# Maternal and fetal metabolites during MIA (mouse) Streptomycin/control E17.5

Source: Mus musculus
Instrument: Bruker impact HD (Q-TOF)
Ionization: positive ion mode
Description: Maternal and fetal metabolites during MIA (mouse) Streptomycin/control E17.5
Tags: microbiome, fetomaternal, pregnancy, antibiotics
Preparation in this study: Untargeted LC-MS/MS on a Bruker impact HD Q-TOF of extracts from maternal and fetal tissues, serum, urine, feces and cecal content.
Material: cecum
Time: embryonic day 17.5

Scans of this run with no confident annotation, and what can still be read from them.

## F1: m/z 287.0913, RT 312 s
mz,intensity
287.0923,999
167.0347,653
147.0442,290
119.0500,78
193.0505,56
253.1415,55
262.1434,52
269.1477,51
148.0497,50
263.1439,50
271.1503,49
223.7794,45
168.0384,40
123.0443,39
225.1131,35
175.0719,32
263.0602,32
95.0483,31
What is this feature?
[M+H]+ of C16H14O5; a weak lead is Sakuranetin, COc1cc(O)c2c(c1)OC(c1ccc(O)cc1)CC2=O or something close to it. (p = 0.55).
Peak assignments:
287.0923 = precursor
193.0505 = C10H9O4+ loss of C6H6O
167.0347 = C8H7O4+ loss of C8H8O
147.0442 = C9H7O2+ loss of C7H8O3
123.0443 = C7H7O2+ loss of C9H8O3
119.0500 = C8H7O+ loss of C8H8O4
95.0483 = C6H7O+ loss of C10H8O4
Possible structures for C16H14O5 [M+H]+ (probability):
Sakuranetin, COc1cc(O)c2c(c1)OC(c1ccc(O)cc1)CC2=O (0.25)
Poriol, Cc1c(O)cc2c(c1O)C(=O)CC(c1ccc(O)cc1)O2 (0.06)
COc1cc(O)c2c(c1)C(=O)CC(c1ccc(O)cc1)O2 (0.04)
something else (0.65)

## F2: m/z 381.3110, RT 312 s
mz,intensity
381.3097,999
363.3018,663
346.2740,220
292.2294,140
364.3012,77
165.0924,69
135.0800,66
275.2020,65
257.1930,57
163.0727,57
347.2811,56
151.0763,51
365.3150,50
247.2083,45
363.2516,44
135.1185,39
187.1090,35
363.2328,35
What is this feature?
Best ion formula, uncertain: C22H41N2O3+. (p = 0.82).
Peak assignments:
381.3097 = precursor
363.3018 = C22H39N2O2+ loss of H2O
346.2740 = C22H36NO2+ loss of H2O + NH3
292.2294 = C18H30NO2+ loss of C4H11NO
187.1090 = C8H15N2O3+ loss of C14H26
165.0924 = C10H13O2+
151.0763 = C9H11O2+
135.0800 = C9H11O+

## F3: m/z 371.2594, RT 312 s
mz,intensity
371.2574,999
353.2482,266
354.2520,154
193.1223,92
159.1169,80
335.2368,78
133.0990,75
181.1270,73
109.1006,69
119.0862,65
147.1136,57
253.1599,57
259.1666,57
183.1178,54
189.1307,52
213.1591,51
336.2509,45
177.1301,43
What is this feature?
Composition C24H35O3+; not identified further. May be an in-source fragment.

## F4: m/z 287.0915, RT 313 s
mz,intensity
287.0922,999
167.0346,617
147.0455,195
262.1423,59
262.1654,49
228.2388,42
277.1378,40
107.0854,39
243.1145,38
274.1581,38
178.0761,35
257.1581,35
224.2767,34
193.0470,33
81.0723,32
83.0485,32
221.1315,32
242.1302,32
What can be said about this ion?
[M+H]+ of C16H14O5; a weak lead is Sakuranetin, COc1cc(O)c2c(c1)OC(c1ccc(O)cc1)CC2=O or something close to it. Class: Flavonoids. (p = 0.55).
Peak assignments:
287.0922 = precursor
167.0346 = C8H7O4+ loss of C8H8O
107.0854 = C8H11+ loss of C8H4O5
83.0485 = C5H7O+
Possible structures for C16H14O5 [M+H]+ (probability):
Sakuranetin, COc1cc(O)c2c(c1)OC(c1ccc(O)cc1)CC2=O (0.25)
Helichrysetin, COc1cc(O)cc(O)c1C(=O)C=Cc1ccc(O)cc1 (0.10)
Poriol, Cc1c(O)cc2c(c1O)C(=O)CC(c1ccc(O)cc1)O2 (0.10)
COc1cc(O)cc2c1C(=O)CC(c1ccc(O)cc1)O2 (0.05)
something else (0.50)

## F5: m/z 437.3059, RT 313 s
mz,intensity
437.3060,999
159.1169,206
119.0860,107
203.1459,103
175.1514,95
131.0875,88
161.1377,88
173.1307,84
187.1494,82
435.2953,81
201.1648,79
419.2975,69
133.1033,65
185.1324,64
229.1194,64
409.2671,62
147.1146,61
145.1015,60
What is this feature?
Composition C29H41O3+; not identified further.

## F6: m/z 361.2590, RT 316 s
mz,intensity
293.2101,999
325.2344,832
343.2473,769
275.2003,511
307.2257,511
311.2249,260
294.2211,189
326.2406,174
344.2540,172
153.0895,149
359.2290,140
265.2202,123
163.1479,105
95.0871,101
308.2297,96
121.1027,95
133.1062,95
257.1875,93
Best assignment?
Mass differences fit H2O to 343.2473, 3 H2O to 307.2257. Small ions: 163.1479 C12H19+.

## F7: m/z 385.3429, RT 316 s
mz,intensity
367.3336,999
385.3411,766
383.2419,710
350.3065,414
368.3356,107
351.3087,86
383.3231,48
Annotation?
Best ion formula, uncertain: C22H45N2O3+. (p = 0.72).
Peak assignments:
385.3411 = precursor
367.3336 = C22H43N2O2+ loss of H2O
350.3065 = C22H40NO2+ loss of H2O + NH3

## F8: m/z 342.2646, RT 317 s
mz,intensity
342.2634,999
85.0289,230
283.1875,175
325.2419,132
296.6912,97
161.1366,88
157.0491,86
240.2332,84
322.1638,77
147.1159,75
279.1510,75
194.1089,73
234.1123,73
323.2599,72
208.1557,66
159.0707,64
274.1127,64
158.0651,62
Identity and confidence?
Best ion formula, uncertain: C19H36NO4+.

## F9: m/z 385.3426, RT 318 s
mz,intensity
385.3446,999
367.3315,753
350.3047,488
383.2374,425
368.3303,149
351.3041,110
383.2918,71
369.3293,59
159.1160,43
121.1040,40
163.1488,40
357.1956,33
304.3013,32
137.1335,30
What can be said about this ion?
Best ion formula, uncertain: C22H45N2O3+. (p = 0.72).
Peak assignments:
385.3446 = precursor
367.3315 = C22H43N2O2+ loss of H2O
350.3047 = C22H40NO2+ loss of H2O + NH3
304.3013 = C21H38N+ loss of CH7NO3
163.1488 = C12H19+
159.1160 = C12H15+
137.1335 = C10H17+

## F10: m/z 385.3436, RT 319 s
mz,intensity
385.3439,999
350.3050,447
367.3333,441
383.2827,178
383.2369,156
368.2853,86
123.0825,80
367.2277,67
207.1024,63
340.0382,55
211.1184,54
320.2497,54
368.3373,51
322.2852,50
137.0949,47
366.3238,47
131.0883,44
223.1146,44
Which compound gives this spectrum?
Best ion formula, uncertain: C22H45N2O3+. (p = 0.72).
Peak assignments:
385.3439 = precursor
367.3333 = C22H43N2O2+ loss of H2O
350.3050 = C22H40NO2+ loss of H2O + NH3
137.0949 = C9H13O+

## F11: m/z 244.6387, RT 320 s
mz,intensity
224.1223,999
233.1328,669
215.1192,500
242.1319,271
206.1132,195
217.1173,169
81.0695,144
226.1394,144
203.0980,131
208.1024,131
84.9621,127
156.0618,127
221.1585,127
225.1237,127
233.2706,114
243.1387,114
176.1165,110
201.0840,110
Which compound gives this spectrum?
No confident match or formula.

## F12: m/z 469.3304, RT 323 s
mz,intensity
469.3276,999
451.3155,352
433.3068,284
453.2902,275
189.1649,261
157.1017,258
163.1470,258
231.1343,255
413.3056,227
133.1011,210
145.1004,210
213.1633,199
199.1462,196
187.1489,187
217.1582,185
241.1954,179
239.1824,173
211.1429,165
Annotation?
Best ion formula, uncertain: C30H45O4+. (p = 0.87).
Peak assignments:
469.3276 = precursor
433.3068 = C30H41O2+ loss of 2 H2O
413.3056 = C27H41O3+ loss of C3H4O
241.1954 = C18H25+
217.1582 = C15H21O+
213.1633 = C16H21+
189.1649 = C14H21+
187.1489 = C14H19+
163.1470 = C12H19+
157.1017 = C12H13+
145.1004 = C11H13+
133.1011 = C10H13+

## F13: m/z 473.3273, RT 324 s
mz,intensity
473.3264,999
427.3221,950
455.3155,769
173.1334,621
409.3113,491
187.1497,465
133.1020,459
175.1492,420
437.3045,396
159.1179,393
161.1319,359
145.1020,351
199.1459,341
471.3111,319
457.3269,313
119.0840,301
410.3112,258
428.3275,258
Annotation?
Likely formula C29H44O5 ([M+H]+, ion C29H45O5+). (p = 0.82).
Peak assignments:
473.3264 = precursor
455.3155 = C29H43O4+ loss of H2O
437.3045 = C29H41O3+ loss of 2 H2O
427.3221 = C28H43O3+ loss of CH2O2
409.3113 = C28H41O2+ loss of CH2O2 + H2O
187.1497 = C14H19+
175.1492 = C13H19+
173.1334 = C13H17+
161.1319 = C12H17+
159.1179 = C12H15+
145.1020 = C11H13+
133.1020 = C10H13+

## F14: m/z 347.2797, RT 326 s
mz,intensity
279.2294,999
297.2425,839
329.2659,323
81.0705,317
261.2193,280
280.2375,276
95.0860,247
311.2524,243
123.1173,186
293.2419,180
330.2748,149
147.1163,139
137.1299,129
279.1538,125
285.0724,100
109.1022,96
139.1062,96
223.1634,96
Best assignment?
Composition C19H39O5+; not identified further. (p = 0.95).
Peak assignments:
297.2425 = C18H33O3+ loss of CH6O2
261.2193 = C18H29O+ loss of CH10O4
147.1163 = C11H15+
123.1173 = C9H15+
109.1022 = C8H13+
95.0860 = C7H11+
81.0705 = C6H9+
Possible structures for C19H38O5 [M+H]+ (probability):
methyl 9,10,18-trihydroxyoctadecanoate, COC(=O)CCCCCCCC(O)C(O)CCCCCCCCO (0.14)
methyl 9,10,12-trihydroxyoctadecanoate, CCCCCCC(O)CC(O)C(O)CCCCCCCC(=O)OC (0.12)
methyl 9,10,11-trihydroxyoctadecanoate, CCCCCCCC(O)C(O)C(O)CCCCCCCC(=O)OC (0.07)
methyl (9S,12S,13S)-9,12,13-trihydroxyoctadecanoate, CCCCCC(O)C(O)CCC(O)CCCCCCCC(=O)OC (0.06)
methyl 11,12,13-trihydroxyoctadecanoate, CCCCCC(O)C(O)C(O)CCCCCCCCCC(=O)OC (0.06)
something else (0.55)

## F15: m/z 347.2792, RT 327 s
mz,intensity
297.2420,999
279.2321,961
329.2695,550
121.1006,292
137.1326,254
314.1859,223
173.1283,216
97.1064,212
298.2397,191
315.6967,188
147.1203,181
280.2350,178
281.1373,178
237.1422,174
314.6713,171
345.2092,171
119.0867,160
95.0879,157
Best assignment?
Best ion formula, uncertain: C19H39O5+. Much of the strong signal is not assigned to this ion.

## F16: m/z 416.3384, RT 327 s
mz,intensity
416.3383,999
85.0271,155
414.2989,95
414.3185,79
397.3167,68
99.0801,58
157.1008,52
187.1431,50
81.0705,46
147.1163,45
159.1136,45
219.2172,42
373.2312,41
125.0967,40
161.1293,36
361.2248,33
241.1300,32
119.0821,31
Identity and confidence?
Best ion formula, uncertain: C23H46NO5+.

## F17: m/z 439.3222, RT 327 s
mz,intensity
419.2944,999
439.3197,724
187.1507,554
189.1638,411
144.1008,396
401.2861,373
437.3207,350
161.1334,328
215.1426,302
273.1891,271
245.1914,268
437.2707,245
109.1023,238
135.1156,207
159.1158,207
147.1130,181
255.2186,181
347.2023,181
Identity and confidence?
Best ion formula, uncertain: C29H43O3+.

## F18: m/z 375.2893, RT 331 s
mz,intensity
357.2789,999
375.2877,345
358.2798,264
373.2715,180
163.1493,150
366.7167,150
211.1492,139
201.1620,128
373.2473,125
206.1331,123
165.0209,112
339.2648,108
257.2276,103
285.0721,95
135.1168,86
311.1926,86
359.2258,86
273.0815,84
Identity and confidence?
Composition C24H39O3+; not identified further.

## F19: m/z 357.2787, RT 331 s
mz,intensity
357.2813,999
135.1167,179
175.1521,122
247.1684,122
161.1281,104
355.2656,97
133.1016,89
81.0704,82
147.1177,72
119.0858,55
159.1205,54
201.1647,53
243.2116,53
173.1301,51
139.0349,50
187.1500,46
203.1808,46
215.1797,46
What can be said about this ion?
Small ions: 147.1177 C11H15+, 135.1167 C10H15+, 133.1016 C10H13+, 119.0858 C9H11+, 81.0704 C6H9+.

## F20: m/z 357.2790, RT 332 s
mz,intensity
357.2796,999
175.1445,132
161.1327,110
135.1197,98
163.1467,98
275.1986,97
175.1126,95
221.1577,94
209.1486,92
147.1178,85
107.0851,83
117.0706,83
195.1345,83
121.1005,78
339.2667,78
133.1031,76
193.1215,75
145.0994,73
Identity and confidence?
Composition C24H37O2+; not identified further.

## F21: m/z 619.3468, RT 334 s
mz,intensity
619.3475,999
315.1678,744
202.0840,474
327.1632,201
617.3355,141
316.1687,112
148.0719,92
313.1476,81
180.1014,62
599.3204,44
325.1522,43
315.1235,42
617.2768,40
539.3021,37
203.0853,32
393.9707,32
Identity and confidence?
Tentatively Stercobilinogen, CCC1C(=O)NC(Cc2[nH]c(Cc3[nH]c(CC4NC(=O)C(C)C4CC)c(C)c3CCC(=O)O)c(CCC(=O)O)c2C)C1C (C33H48N4O6, [M+Na]+). Class: Tetrapyrroles and derivatives. (p = 0.66).
Peak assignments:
619.3475 = precursor
313.1476 = C11H22N4NaO5+
180.1014 = C10H14NO2+
148.0719 = C4H10N3O3+
Possible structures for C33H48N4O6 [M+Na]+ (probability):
Stercobilinogen, CCC1C(=O)NC(Cc2[nH]c(Cc3[nH]c(CC4NC(=O)C(C)C4CC)c(C)c3CCC(=O)O)c(CCC(=O)O)c2C)C1C (0.66)
something else (0.34)

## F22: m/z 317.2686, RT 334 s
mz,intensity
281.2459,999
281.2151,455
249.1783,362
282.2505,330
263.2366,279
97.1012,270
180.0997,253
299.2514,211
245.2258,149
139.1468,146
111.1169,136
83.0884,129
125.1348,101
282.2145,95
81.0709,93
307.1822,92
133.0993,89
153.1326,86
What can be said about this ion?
Likely formula C18H36O4 ([M+H]+, ion C18H37O4+).

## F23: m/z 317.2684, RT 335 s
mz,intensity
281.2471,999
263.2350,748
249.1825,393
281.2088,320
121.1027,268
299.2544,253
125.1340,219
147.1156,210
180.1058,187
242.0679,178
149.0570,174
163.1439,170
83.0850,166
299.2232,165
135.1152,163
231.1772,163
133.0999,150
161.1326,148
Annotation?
Likely formula C18H36O4 ([M+H]+, ion C18H37O4+).

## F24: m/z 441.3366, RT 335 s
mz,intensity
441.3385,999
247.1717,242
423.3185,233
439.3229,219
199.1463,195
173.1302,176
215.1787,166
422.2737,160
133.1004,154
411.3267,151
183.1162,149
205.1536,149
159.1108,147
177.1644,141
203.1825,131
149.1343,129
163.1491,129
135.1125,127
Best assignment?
Best ion formula, uncertain: C29H45O3+.

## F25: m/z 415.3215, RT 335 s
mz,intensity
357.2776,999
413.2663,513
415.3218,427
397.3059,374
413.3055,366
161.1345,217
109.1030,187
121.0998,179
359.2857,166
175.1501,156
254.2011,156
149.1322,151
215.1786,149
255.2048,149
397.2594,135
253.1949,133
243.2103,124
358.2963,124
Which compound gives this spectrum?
Composition C27H43O3+; not identified further.
